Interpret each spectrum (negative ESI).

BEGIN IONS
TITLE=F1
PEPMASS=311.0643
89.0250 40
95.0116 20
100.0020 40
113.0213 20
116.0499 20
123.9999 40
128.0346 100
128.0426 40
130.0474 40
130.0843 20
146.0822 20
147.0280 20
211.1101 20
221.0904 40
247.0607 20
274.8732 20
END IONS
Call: Fragments with one fitting formula: 146.0822 C6H12NO3-, 89.0250 C3H5O3-. Formula: undetermined. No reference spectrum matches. The spectrum may be mixed. Elutes at 5.5 min.

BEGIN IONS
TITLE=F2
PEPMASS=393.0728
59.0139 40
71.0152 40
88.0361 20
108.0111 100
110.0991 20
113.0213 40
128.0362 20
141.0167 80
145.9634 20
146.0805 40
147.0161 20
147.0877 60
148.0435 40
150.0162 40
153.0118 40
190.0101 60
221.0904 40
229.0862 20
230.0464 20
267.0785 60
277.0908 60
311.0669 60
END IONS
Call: Fragments with one fitting formula: 59.0139 C2H3O2-. Tentative formulas, best first: C18H15F2N2O4S-, score 0.10. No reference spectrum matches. Elutes at 5.5 min.

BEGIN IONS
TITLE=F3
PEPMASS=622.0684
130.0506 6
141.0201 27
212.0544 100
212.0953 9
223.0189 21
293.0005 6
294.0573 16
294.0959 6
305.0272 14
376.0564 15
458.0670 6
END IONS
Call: Fragments with one fitting formula: 130.0506 C5H8NO3-. Tentative formulas, best first: C17H26N3O18P2-, score 0.48. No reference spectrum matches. Elutes at 5.5 min.

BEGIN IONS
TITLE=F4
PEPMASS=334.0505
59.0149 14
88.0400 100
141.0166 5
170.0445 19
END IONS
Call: Tentative formulas, best first: C14H12N3O5S-, score 0.66. The first would be C14H13N3O5S as [M-H]-. Assuming C14H12N3O5S-: main product ions: 170.0445 C7H8NO4-, 88.0400 C3H6NO2-, 59.0149 C2H3O2-. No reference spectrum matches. Elutes at 5.5 min.

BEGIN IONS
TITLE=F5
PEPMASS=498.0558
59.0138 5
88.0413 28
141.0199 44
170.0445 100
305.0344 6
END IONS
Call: Fragments with one fitting formula: 88.0413 C3H6NO2-, 59.0138 C2H3O2-. Tentative formulas, best first: C20H20NO10S2-, score 0.09. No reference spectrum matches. Elutes at 5.5 min.

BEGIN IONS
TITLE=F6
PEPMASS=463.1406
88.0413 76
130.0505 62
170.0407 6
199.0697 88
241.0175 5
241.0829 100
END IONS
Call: Fragments with one fitting formula: 130.0505 C5H8NO3-, 88.0413 C3H6NO2-. Formula: undetermined. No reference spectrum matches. Elutes at 5.5 min.

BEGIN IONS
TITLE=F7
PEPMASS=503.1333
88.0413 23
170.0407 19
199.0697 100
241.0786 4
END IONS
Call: Fragments with one fitting formula: 88.0413 C3H6NO2-. Tentative formulas, best first: C20H27N2O11S-, score 0.12. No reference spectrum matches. Elutes at 5.5 min.

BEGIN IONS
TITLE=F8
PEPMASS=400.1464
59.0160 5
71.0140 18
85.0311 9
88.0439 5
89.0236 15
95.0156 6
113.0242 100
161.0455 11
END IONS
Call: Fragments with one fitting formula: 113.0242 C5H5O3-, 89.0236 C3H5O3-, 71.0140 C3H3O2-. Formula: undetermined. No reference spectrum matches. Elutes at 5.5 min.

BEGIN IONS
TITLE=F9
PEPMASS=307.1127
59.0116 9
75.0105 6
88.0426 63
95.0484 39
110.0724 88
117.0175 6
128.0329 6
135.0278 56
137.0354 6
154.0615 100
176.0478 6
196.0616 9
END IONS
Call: Ion formula probably C15H19N2O3S-. The call may need more than this one scan. Much of the strong signal is not assigned to this ion. Elutes at 5.5 min.

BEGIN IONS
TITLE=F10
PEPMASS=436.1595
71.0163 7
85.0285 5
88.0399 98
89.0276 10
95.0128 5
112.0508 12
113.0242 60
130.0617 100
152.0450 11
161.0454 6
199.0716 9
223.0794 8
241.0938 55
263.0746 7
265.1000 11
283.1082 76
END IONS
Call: Fragments with one fitting formula: 113.0242 C5H5O3-, 112.0508 C4H6N3O-, 88.0399 C3H6NO2-. Formula: undetermined. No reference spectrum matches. Elutes at 5.6 min.

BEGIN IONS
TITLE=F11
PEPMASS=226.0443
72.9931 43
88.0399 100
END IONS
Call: Ion formula probably C6H7F3N3O3-. This ion alone may not settle the call. Estimated probability 0.56. Elutes at 5.6 min.
Annotated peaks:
72.9931 C2HO3-
88.0399 C3H6NO2-

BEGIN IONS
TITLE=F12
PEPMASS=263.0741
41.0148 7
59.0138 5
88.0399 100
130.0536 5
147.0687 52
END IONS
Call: Fragments with one fitting formula: 88.0399 C3H6NO2-, 59.0138 C2H3O2-. Formula: undetermined. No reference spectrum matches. Elutes at 5.6 min.

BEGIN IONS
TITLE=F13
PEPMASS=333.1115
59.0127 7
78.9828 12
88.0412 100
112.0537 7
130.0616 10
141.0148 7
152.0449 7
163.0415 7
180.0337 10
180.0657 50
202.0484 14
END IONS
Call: Fragments with one fitting formula: 88.0412 C3H6NO2-, 59.0127 C2H3O2-. Formula: undetermined. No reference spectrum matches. Elutes at 5.6 min.

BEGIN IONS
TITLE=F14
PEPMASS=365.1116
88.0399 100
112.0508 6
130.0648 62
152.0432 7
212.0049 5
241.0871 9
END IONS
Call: Fragments with one fitting formula: 112.0508 C4H6N3O-, 88.0399 C3H6NO2-. Formula: undetermined. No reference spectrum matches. Elutes at 5.6 min.

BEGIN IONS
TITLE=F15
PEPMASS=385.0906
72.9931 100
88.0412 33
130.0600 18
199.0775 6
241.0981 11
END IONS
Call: Fragments with one fitting formula: 88.0412 C3H6NO2-, 72.9931 C2HO3-. Formula: undetermined. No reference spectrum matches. Elutes at 5.6 min.

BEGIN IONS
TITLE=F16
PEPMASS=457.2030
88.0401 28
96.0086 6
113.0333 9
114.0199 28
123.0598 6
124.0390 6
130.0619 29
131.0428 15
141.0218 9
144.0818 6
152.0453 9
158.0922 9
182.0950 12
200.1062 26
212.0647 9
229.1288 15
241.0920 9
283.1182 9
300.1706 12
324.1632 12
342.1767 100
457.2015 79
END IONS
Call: Fragments with one fitting formula: 144.0818 C10H10N-, 114.0199 C4H4NO3-, 96.0086 C4H2NO2-, 88.0401 C3H6NO2-. Formula: undetermined. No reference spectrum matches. Elutes at 5.6 min.

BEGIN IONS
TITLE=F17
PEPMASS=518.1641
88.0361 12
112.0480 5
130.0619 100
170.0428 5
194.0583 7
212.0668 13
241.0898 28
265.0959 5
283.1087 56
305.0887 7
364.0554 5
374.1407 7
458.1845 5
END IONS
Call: Tentative formulas, best first: C21H32N3O8S2-, score 0.09. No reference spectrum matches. Elutes at 5.6 min.

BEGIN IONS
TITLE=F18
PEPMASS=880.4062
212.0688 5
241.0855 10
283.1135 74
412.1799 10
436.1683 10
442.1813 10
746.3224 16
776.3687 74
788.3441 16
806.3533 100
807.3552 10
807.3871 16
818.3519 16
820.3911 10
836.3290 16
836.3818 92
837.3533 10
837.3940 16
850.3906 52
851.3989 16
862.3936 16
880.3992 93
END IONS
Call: Mass differences fit H2O to 862.3936, CH2O to 850.3906. Formula: undetermined. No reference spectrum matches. Elutes at 5.6 min.

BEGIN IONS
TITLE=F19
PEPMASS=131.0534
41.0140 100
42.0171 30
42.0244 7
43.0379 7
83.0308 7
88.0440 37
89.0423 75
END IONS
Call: Ion formula probably C6H11OS-. Much of the strong signal is not assigned to this ion. Elutes at 5.6 min.

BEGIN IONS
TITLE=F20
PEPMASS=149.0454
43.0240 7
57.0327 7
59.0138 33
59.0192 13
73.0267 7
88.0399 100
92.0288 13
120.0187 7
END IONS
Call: Composition C5H9O5-; not identified further. Much of the strong signal is not assigned to this ion. Elutes at 5.6 min.

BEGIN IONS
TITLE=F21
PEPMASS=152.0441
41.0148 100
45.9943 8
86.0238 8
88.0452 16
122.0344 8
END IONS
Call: Fragments with one fitting formula: 86.0238 C3H4NO2-. Tentative formulas, best first: C4H5F3N3-, score 0.15. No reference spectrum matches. Elutes at 5.6 min.

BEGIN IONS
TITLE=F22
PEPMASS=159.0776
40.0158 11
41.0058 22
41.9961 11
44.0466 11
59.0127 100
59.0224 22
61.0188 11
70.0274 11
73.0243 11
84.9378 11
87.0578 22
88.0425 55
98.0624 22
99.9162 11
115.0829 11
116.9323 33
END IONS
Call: Ion C6H11N2O3-, likely [M-H]- of C6H12N2O3; structure open. Much of the strong signal is not assigned to this ion. Elutes at 5.6 min.

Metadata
Organism or sample type: Homo sapiens
Mass spectrometer: ABI Sciex 6600 TripleTOF
Run details: genotype: wild type; strain: PLC/PRF/5 (PLC) hepatocellular carcinoma cell line; material: Cultured cells; chromatography: HILIC; ACQUITY UPLC BEH Amide (100 x 2.1mm,1.7um)
Title: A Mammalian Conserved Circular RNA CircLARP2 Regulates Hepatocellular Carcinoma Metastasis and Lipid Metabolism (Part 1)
